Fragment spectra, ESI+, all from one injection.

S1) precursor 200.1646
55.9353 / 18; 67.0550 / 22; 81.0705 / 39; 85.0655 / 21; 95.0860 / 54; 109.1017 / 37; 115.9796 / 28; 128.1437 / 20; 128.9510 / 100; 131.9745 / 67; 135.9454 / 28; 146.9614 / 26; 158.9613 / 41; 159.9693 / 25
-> Ion formula probably C11H22NO2+. A better scan would help confirm this. Much of the strong signal is not assigned to this ion. Eluted at 4.2 min.

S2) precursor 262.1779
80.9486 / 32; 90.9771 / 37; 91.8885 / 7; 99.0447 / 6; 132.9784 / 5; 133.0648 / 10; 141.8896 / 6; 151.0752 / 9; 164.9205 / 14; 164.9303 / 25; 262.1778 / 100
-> Composition C14H25NNaO2+; not identified further. Another ion of the same compound would help confirm this. Eluted at 4.3 min.

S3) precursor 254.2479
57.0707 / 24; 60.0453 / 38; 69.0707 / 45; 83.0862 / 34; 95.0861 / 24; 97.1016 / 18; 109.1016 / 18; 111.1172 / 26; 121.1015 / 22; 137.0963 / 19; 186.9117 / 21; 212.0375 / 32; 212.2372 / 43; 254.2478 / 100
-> C16H32NO+; most likely C16H31NO as [M+H]+. No structure assigned. Eluted at 4.4 min.
Peak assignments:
  m/z 57.0707 C4H9+
  m/z 60.0453 C2H6NO+
  m/z 69.0707 C5H9+
  m/z 83.0862 C6H11+
  m/z 95.0861 C7H11+
  m/z 97.1016 C7H13+
  m/z 109.1016 C8H13+
  m/z 111.1172 C8H15+
  m/z 121.1015 C9H13+
  m/z 137.0963 C9H13O+
  m/z 212.2372 C14H30N+ loss of C2H2O
  m/z 254.2478 precursor
Structure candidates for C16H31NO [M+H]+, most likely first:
  N-[(E)-tetradec-2-enyl]acetamide, CCCCCCCCCCCC=CCNC(C)=O: 0.22
  other: 0.78

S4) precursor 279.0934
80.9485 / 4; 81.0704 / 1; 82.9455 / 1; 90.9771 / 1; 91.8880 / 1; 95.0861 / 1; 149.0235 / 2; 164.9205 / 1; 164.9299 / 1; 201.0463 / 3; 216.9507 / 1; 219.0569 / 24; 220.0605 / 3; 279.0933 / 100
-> Ion formula probably C18H16OP+. Eluted at 4.2 min.

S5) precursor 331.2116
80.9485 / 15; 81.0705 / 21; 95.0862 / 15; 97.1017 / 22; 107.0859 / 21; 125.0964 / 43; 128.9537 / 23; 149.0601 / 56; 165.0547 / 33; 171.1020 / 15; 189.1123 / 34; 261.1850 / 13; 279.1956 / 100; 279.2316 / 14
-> C17H31O6+; most likely C17H30O6 as [M+H]+. No structure assigned. Eluted at 4.4 min.
Peak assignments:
  m/z 81.0705 C6H9+
  m/z 95.0862 C7H11+
  m/z 97.1017 C7H13+
  m/z 107.0859 C8H11+
  m/z 125.0964 C8H13O+
  m/z 149.0601 C9H9O2+
  m/z 165.0547 C9H9O3+
  m/z 171.1020 C9H15O3+
  m/z 189.1123 C9H17O4+

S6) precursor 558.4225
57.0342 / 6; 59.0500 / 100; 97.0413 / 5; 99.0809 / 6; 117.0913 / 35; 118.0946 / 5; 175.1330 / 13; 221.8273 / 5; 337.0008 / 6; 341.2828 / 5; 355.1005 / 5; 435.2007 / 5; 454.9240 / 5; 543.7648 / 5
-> Tentatively PPG (9), CC(O)COC(C)COC(C)COC(C)COC(C)COC(C)COC(C)COC(C)COC(C)CO (C27H56O10, [M+NH4]+). A better scan would help confirm this. Eluted at 4.2 min.
Peak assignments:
  m/z 57.0342 C3H5O+
  m/z 59.0500 C3H7O+
  m/z 99.0809 C6H11O+
  m/z 117.0913 C6H13O2+
  m/z 175.1330 C9H19O3+
Structure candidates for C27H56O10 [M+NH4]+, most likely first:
  PPG (9), CC(O)COC(C)COC(C)COC(C)COC(C)COC(C)COC(C)COC(C)COC(C)CO: 0.66
  other: 0.34

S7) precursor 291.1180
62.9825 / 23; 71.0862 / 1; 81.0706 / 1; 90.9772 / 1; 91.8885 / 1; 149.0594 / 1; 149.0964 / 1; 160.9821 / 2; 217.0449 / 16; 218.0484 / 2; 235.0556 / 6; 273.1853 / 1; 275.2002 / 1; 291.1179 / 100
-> Ion formula probably C11H19N2O7+. This spectrum alone may not be enough to confirm it. Eluted at 4.5 min.

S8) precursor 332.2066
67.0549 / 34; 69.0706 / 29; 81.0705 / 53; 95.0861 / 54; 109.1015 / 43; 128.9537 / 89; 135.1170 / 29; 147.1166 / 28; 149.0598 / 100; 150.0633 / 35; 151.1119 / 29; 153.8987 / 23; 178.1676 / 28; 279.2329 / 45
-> Low-mass fragments fit 151.1119 C10H15O+, 135.1170 C10H15+, 109.1015 C8H13+, 95.0861 C7H11+, 81.0705 C6H9+. Eluted at 4.3 min.

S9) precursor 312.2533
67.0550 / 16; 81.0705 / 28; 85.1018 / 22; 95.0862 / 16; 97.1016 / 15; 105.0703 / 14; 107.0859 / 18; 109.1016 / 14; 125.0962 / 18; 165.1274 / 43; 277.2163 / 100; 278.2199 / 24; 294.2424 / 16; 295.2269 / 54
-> C18H34NO3+; most likely C18H30O3 as [M+NH4]+. No structure assigned. Eluted at 4.4 min.
Peak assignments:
  m/z 67.0550 C5H7+
  m/z 81.0705 C6H9+
  m/z 85.1018 C6H13+
  m/z 95.0862 C7H11+
  m/z 97.1016 C7H13+
  m/z 105.0703 C8H9+
  m/z 107.0859 C8H11+
  m/z 109.1016 C8H13+
  m/z 125.0962 C8H13O+
  m/z 165.1274 C11H17O+
  m/z 277.2163 C18H29O2+ loss of H2O + NH3
  m/z 295.2269 C18H31O3+ loss of NH3
Structure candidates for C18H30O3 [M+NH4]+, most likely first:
  8-(5-hexylfuran-2-yl)octanoic acid, CCCCCCc1ccc(CCCCCCCC(=O)O)o1: 0.21
  other: 0.79

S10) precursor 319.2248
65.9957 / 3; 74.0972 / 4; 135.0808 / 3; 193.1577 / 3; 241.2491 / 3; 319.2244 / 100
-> Ion formula probably C18H32NaO3+. Another ion of the same compound would help confirm this. Eluted at 4.5 min.

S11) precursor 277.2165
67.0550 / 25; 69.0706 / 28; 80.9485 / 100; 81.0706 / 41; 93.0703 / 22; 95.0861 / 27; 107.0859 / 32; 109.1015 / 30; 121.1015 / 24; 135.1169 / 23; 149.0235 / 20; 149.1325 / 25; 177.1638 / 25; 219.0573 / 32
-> Composition C18H29O2+; not identified further. Eluted at 4.3 min.
Peak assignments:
  m/z 67.0550 C5H7+
  m/z 69.0706 C5H9+
  m/z 81.0706 C6H9+
  m/z 93.0703 C7H9+
  m/z 95.0861 C7H11+
  m/z 107.0859 C8H11+
  m/z 109.1015 C8H13+
  m/z 121.1015 C9H13+
  m/z 135.1169 C10H15+
  m/z 149.1325 C11H17+
  m/z 177.1638 C13H21+

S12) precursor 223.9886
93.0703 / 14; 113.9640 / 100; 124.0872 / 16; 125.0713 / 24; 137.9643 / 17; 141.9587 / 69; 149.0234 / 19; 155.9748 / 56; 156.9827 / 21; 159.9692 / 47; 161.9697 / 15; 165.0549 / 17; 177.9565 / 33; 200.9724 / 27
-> Likely inorganic or metal-containing ion. Eluted at 4.3 min.

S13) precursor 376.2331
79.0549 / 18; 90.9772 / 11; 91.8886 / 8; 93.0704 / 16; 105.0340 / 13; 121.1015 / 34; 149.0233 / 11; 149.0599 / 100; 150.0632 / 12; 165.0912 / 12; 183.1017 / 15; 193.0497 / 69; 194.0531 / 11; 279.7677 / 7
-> Ion formula probably C18H34NO7+. This spectrum alone may not be enough to confirm it. Eluted at 4.3 min.
Peak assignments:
  m/z 79.0549 C6H7+
  m/z 93.0704 C7H9+
  m/z 105.0340 C7H5O+
  m/z 121.1015 C9H13+
  m/z 149.0233 C8H5O3+
  m/z 149.0599 C9H9O2+
  m/z 165.0912 C10H13O2+
  m/z 183.1017 C10H15O3+
  m/z 193.0497 C10H9O4+

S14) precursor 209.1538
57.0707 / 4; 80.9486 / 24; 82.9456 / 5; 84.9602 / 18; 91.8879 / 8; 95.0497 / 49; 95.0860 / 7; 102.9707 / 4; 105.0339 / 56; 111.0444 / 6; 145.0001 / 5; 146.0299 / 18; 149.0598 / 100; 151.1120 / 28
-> Ion formula probably C13H21O2+. Much of the strong signal is not assigned to this ion. Eluted at 4.2 min.

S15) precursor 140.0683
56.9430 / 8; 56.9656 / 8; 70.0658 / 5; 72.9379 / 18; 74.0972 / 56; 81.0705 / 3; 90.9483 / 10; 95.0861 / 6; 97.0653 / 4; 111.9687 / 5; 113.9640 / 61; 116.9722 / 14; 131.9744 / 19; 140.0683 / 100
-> Low-mass fragments fit 70.0658 C4H8N+. Eluted at 4.4 min.

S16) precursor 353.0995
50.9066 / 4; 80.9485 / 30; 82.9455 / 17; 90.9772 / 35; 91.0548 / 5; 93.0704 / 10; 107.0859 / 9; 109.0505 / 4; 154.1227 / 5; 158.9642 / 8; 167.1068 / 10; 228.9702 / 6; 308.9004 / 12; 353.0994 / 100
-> Ion formula probably C18H18NaO6+. Another ion of the same compound would help confirm this. Eluted at 4.3 min.

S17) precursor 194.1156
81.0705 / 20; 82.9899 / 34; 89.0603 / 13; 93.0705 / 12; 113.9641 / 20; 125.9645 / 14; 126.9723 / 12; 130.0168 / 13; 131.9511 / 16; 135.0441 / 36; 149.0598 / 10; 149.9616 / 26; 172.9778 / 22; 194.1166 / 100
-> Likely inorganic or metal-containing ion. A better scan would help confirm this. Eluted at 4.2 min.

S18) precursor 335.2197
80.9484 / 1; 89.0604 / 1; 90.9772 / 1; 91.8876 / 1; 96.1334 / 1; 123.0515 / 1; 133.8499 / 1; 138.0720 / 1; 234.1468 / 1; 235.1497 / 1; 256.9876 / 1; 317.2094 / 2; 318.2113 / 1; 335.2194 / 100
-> Ion formula probably C18H32NaO4+. Another ion of the same compound would help confirm this. Eluted at 4.5 min.

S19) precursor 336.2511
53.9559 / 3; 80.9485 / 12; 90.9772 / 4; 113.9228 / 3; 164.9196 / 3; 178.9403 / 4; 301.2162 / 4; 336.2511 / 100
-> Composition C18H35NNaO3+; not identified further. A better scan would help confirm this. Eluted at 4.4 min.

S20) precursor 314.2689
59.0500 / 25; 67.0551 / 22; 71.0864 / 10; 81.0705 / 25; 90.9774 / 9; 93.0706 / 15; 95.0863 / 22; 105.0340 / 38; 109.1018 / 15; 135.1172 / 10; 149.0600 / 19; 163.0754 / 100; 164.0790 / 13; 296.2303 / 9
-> Composition C18H36NO3+; not identified further. Eluted at 4.2 min.
Peak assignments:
  m/z 59.0500 C3H7O+
  m/z 67.0551 C5H7+
  m/z 71.0864 C5H11+
  m/z 81.0705 C6H9+
  m/z 93.0706 C7H9+
  m/z 95.0863 C7H11+
  m/z 105.0340 C7H5O+
  m/z 109.1018 C8H13+
  m/z 135.1172 C10H15+

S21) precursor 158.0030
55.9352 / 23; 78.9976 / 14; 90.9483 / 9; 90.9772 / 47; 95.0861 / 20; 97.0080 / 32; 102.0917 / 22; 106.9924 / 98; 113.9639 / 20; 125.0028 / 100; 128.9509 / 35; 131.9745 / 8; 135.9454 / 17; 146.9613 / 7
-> Unknown. Eluted at 4.4 min.

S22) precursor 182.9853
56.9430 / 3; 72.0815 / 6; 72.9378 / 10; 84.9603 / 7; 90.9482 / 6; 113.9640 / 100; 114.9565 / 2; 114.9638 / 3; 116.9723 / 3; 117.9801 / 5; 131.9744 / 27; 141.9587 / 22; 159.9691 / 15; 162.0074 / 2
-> Likely inorganic or metal-containing ion. Eluted at 4.3 min.

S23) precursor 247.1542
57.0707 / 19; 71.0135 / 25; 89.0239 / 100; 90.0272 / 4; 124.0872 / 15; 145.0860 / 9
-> Tentatively dibutyl (s)-malate, CCCCOC(=O)CC(O)C(=O)OCCCC (C12H22O5, [M+H]+). Class: Hydroxy acids and derivatives. Eluted at 4.5 min.
Peak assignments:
  m/z 57.0707 C4H9+
  m/z 71.0135 C3H3O2+
  m/z 89.0239 C3H5O3+
  m/z 145.0860 C7H13O3+
Structure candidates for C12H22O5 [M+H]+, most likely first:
  dibutyl (s)-malate, CCCCOC(=O)CC(O)C(=O)OCCCC: 0.67
  other: 0.33

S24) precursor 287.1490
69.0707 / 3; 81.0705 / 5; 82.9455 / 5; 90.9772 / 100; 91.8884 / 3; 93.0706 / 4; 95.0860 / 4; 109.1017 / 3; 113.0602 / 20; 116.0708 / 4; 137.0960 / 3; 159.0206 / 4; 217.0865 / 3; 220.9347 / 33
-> Ion formula probably C14H23O6+. A better scan would help confirm this. Much of the strong signal is not assigned to this ion. Eluted at 4.4 min.

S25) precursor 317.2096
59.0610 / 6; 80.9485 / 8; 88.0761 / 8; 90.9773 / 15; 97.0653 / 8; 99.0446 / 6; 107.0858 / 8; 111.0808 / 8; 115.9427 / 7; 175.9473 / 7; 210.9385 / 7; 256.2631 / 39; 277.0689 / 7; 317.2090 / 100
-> Composition C18H30NaO3+; not identified further. Another ion of the same compound would help confirm this. Eluted at 4.3 min.

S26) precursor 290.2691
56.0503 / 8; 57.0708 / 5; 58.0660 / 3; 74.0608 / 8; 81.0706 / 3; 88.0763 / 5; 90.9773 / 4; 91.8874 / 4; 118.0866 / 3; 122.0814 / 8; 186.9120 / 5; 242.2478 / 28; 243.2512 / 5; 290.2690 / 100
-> C16H36NO3+; most likely C16H35NO3 as [M+H]+. No structure assigned. Class: Organonitrogen compounds. Eluted at 4.3 min.
Peak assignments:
  m/z 56.0503 C3H6N+
  m/z 57.0708 C4H9+
  m/z 58.0660 C3H8N+
  m/z 74.0608 C3H8NO+
  m/z 81.0706 C6H9+
  m/z 88.0763 C4H10NO+
  m/z 118.0866 C5H12NO2+
  m/z 122.0814 C4H12NO3+
  m/z 242.2478 C15H32NO+ loss of CH4O2
  m/z 290.2690 precursor
Structure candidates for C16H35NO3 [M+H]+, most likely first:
  N,N-bis(2-hydroxyethyl)dodecan-1-amine oxide, CCCCCCCCCCCC[N+]([O-])(CCO)CCO: 0.49
  other: 0.51

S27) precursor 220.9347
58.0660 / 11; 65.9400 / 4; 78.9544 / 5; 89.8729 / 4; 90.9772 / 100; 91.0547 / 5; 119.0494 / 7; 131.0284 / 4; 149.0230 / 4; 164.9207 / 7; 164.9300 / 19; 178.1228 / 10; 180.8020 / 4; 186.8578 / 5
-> Likely inorganic or metal-containing ion. Eluted at 4.3 min.

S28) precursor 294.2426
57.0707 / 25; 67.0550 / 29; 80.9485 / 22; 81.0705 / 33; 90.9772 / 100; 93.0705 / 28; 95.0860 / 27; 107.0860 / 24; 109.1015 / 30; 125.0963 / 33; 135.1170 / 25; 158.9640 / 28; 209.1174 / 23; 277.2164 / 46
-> Ion formula probably C18H32NO2+. Eluted at 4.4 min.
Peak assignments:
  m/z 57.0707 C4H9+
  m/z 67.0550 C5H7+
  m/z 81.0705 C6H9+
  m/z 93.0705 C7H9+
  m/z 95.0860 C7H11+
  m/z 107.0860 C8H11+
  m/z 109.1015 C8H13+
  m/z 125.0963 C8H13O+
  m/z 135.1170 C10H15+
  m/z 277.2164 C18H29O2+ loss of NH3

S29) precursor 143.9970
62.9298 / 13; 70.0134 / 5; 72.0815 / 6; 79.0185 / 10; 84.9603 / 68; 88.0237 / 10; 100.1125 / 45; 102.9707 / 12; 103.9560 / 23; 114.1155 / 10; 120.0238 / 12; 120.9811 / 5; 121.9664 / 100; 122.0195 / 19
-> Low-mass fragments fit 79.0185 C5H3O+. Eluted at 4.2 min.

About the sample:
Source: Homo sapiens
Acquired on: Q Exactive
Study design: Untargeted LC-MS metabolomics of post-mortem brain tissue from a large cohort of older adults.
Material: brain tissue
Study: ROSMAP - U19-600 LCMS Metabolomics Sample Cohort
Tags: brain
Repository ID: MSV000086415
